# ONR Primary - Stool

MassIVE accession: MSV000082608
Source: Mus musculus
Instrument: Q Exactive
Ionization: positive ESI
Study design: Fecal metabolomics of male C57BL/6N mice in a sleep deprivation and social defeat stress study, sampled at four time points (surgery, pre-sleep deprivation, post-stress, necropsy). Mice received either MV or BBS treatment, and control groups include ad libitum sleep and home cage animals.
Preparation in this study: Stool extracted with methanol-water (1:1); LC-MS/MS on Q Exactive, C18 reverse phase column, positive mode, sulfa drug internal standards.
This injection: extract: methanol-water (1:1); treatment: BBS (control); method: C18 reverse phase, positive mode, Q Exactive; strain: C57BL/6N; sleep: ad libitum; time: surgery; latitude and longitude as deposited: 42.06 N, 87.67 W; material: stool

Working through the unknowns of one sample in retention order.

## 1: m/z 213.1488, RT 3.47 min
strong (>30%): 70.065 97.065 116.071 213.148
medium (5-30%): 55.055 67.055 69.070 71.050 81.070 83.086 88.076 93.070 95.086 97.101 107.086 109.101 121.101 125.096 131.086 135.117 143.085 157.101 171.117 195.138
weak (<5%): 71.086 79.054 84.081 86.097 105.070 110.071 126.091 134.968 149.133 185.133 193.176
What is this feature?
Losses from the precursor: H2O to 195.138. Small ions: 135.117 C10H15+, 125.096 C8H13O+, 121.101 C9H13+, 109.101 C8H13+, 107.086 C8H11+, 97.101 C7H13+, 97.065 C6H9O+, 95.086 C7H11+, 93.070 C7H9+, 83.086 C6H11+, 81.070 C6H9+, 71.050 C4H7O+, 69.070 C5H9+, 67.055 C5H7+, 55.055 C4H7+. No formula scored well. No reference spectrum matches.

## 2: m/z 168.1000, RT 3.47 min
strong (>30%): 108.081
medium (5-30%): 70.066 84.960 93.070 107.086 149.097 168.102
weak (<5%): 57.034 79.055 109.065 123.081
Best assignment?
Small ions: 108.081 C7H10N+, 107.086 C8H11+, 93.070 C7H9+, 70.066 C4H8N+. No formula scored well. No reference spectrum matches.

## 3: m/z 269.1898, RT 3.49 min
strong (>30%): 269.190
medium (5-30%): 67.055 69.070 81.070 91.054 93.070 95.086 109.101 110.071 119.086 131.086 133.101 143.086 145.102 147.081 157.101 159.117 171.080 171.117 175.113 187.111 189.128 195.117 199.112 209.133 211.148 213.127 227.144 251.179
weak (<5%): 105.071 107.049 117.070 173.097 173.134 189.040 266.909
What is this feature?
Losses from the precursor: H2O to 251.179, C3H6 to 227.144, C4H8 to 213.127. Small ions: 171.117 C13H15+, 159.117 C12H15+, 157.101 C12H13+, 145.102 C11H13+, 143.086 C11H11+, 133.101 C10H13+, 119.086 C9H11+, 117.070 C9H9+, 109.101 C8H13+, 107.049 C7H7O+, 105.071 C8H9+, 95.086 C7H11+, 93.070 C7H9+, 91.054 C7H7+, 81.070 C6H9+, 69.070 C5H9+, 67.055 C5H7+. No formula scored well. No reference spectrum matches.

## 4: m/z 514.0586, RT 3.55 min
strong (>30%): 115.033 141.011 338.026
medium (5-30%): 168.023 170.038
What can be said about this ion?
Losses from the precursor: C6H8O6 to 338.026. Tentative formulas, best first: C19H20N3O10S2+ (score 0.13, explains 92%). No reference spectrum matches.

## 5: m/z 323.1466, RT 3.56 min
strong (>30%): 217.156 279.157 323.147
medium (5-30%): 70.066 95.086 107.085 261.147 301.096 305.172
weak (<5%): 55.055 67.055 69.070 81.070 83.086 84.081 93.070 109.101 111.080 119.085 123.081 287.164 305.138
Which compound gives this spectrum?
Best ion formula, uncertain: C15H24NaO6+. (p = 0.66).
Fragment ions: 69.070 = C5H9+; 95.086 = C7H11+; 107.085 = C8H11+; 109.101 = C8H13+; 111.080 = C7H11O+; 217.156 = C13H22NaO+; 261.147 = C14H22NaO3+ loss of CH2O3; 279.157 = C14H24NaO4+ loss of CO2; 323.147 = precursor

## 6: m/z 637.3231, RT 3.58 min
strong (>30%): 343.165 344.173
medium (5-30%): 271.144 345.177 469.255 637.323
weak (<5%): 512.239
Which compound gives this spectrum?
Best ion formula, uncertain: C34H45N4O8+. Another ion of the same compound would help confirm this. (p = 0.61).
Fragment ions: 271.144 = C16H19N2O2+; 343.165 = C19H23N2O4+; 344.173 = C19H24N2O4+•; 469.255 = C23H37N2O8+; 637.323 = precursor

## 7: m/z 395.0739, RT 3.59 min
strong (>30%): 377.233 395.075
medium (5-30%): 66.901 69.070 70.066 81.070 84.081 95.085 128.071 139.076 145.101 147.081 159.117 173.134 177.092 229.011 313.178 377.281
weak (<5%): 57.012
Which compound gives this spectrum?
Small ions: 159.117 C12H15+, 145.101 C11H13+, 128.071 C6H10NO2+, 95.085 C7H11+, 84.081 C5H10N+, 81.070 C6H9+, 70.066 C4H8N+, 69.070 C5H9+. No formula scored well. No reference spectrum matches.

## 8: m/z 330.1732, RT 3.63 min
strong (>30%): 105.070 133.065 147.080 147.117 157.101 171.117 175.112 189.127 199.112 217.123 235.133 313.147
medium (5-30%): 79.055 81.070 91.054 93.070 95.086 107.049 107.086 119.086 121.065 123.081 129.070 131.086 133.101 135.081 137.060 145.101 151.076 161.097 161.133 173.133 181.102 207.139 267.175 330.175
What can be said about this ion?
Ion C16H28NO4S+, likely [M+NH4]+ of C16H24O4S; structure open. (p = 0.71).
Fragment ions: 79.055 = C6H7+; 81.070 = C6H9+; 91.054 = C7H7+; 93.070 = C7H9+; 95.086 = C7H11+; 105.070 = C8H9+; 107.049 = C7H7O+; 107.086 = C8H11+; 119.086 = C9H11+; 121.065 = C8H9O+; 123.081 = C8H11O+; 129.070 = C10H9+; 131.086 = C10H11+; 133.065 = C9H9O+; 133.101 = C10H13+; 135.081 = C9H11O+; 137.060 = C8H9O2+; 145.101 = C11H13+; 147.080 = C10H11O+; 147.117 = C11H15+; 151.076 = C9H11O2+; 157.101 = C12H13+; 161.097 = C11H13O+; 161.133 = C12H17+; 171.117 = C13H15+; 173.133 = C13H17+; 175.112 = C12H15O+; 181.102 = C14H13+; 189.127 = C13H17O+; 199.112 = C14H15O+; 207.139 = C13H19O2+; 217.123 = C14H17O2+; 235.133 = C14H19O3+ loss of C2H9NOS; 313.147 = C16H25O4S+ loss of NH3; 330.175 = precursor

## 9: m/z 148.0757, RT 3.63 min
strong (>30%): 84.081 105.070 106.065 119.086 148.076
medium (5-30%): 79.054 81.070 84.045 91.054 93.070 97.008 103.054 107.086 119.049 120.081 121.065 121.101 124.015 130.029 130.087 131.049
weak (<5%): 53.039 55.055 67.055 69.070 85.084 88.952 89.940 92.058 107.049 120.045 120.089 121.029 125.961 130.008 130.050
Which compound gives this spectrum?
Ion formula C9H10NO+; adduct and structure open. (p = 1.00).
Fragment ions: 55.055 = C4H7+ loss of C5H3NO; 67.055 = C5H7+ loss of C4H3NO; 79.054 = C6H7+ loss of C3H3NO; 81.070 = C6H9+ loss of C3HNO; 84.045 = C4H6NO+ loss of C5H4; 91.054 = C7H7+ loss of C2H3NO; 93.070 = C7H9+ loss of C2HNO; 103.054 = C8H7+ loss of CH3NO; 105.070 = C8H9+ loss of HNCO; 106.065 = C7H8N+ loss of C2H2O; 107.049 = C7H7O+ loss of C2H3N; 119.049 = C8H7O+ loss of CH3N; 120.045 = C7H6NO+ loss of C2H4; 120.081 = C8H10N+ loss of CO; 121.065 = C8H9O+ loss of HCN; 131.049 = C9H7O+ loss of NH3; 148.076 = precursor
Candidates for C9H9NO [M+H]+, with the chance of each: Indole-3-carbinol, OCc1c[nH]c2ccccc12 (5%); O=C1CCc2ccccc2N1 (5%); other (90%)

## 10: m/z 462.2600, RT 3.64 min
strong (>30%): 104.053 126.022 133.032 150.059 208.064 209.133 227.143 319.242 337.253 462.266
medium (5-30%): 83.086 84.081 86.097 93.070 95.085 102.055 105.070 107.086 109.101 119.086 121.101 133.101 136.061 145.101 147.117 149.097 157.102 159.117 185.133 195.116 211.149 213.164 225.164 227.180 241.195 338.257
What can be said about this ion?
Small ions: 159.117 C12H15+, 157.102 C12H13+, 147.117 C11H15+, 145.101 C11H13+, 133.101 C10H13+, 121.101 C9H13+, 119.086 C9H11+, 109.101 C8H13+, 107.086 C8H11+, 105.070 C8H9+, 102.055 C4H8NO2+, 95.085 C7H11+, 93.070 C7H9+, 86.097 C5H12N+, 84.081 C5H10N+, 83.086 C6H11+. No formula scored well. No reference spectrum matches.

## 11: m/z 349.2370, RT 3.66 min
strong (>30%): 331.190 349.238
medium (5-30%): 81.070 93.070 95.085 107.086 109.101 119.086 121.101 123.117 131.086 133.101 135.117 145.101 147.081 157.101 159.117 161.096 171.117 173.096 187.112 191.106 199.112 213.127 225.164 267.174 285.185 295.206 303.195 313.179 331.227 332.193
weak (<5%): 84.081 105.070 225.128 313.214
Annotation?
Ion formula C21H33O4+; adduct and structure open. (p = 1.00).
Fragment ions: 81.070 = C6H9+; 93.070 = C7H9+; 95.085 = C7H11+; 105.070 = C8H9+; 107.086 = C8H11+; 109.101 = C8H13+; 119.086 = C9H11+; 121.101 = C9H13+; 123.117 = C9H15+; 131.086 = C10H11+; 133.101 = C10H13+; 135.117 = C10H15+; 145.101 = C11H13+; 147.081 = C10H11O+; 157.101 = C12H13+; 159.117 = C12H15+; 161.096 = C11H13O+; 171.117 = C13H15+; 173.096 = C12H13O+; 187.112 = C13H15O+; 191.106 = C12H15O2+; 267.174 = C19H23O+ loss of C2H10O3; 285.185 = C19H25O2+ loss of C2H8O2; 295.206 = C21H27O+ loss of 3 H2O; 303.195 = C19H27O3+ loss of C2H6O; 331.227 = C21H31O3+ loss of H2O; 349.238 = precursor

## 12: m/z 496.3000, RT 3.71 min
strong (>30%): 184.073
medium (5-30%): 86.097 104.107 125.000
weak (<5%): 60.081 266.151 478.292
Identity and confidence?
Small ions: 104.107 C5H14NO+, 86.097 C5H12N+. Tentative formulas, best first: C25H42N3O7+ (score 0.13, explains 92%). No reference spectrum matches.

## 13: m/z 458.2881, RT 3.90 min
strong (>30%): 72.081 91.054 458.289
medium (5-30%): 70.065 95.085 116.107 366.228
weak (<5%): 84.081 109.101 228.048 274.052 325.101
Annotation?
Best ion formula, uncertain: C27H40NO5+. (p = 0.82).
Fragment ions: 70.065 = C4H8N+; 72.081 = C4H10N+; 91.054 = C7H7+; 95.085 = C7H11+; 109.101 = C8H13+; 116.107 = C6H14NO+; 366.228 = C20H32NO5+ loss of C7H8; 458.289 = precursor

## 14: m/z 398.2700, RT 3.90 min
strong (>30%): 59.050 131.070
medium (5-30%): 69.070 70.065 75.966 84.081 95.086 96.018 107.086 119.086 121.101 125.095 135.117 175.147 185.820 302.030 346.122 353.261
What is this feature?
Small ions: 135.117 C10H15+, 131.070 C6H11O3+, 121.101 C9H13+, 119.086 C9H11+, 107.086 C8H11+, 95.086 C7H11+, 84.081 C5H10N+, 70.065 C4H8N+, 69.070 C5H9+, 59.050 C3H7O+. Tentative formulas, best first: C25H36NO3+ (score 0.33, explains 68%). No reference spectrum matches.

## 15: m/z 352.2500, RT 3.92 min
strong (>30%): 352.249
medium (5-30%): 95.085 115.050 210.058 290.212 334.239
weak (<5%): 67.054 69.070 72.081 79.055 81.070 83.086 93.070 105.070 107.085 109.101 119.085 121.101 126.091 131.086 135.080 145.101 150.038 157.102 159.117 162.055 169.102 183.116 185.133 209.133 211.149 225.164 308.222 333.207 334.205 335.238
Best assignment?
Losses from the precursor: H2O to 334.239. Small ions: 159.117 C12H15+, 145.101 C11H13+, 135.080 C9H11O+, 131.086 C10H11+, 126.091 C7H12NO+, 121.101 C9H13+, 119.085 C9H11+, 115.050 C4H7N2O2+, 109.101 C8H13+, 107.085 C8H11+, 105.070 C8H9+, 95.085 C7H11+, 93.070 C7H9+, 83.086 C6H11+, 81.070 C6H9+, 79.055 C6H7+, 72.081 C4H10N+, 69.070 C5H9+, 67.054 C5H7+. No formula scored well. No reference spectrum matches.

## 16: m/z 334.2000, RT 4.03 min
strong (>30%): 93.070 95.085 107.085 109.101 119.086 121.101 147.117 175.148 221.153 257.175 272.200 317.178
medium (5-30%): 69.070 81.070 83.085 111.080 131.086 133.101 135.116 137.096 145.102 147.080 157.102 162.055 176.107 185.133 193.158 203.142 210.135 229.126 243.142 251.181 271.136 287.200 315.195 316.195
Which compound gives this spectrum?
Small ions: 157.102 C12H13+, 147.117 C11H15+, 145.102 C11H13+, 137.096 C9H13O+, 135.116 C10H15+, 133.101 C10H13+, 131.086 C10H11+, 121.101 C9H13+, 119.086 C9H11+, 111.080 C7H11O+, 109.101 C8H13+, 107.085 C8H11+, 95.085 C7H11+, 93.070 C7H9+, 83.085 C6H11+, 81.070 C6H9+, 69.070 C5H9+. Tentative formulas, best first: C19H28NO4+ (score 0.29, explains 87%). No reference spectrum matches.
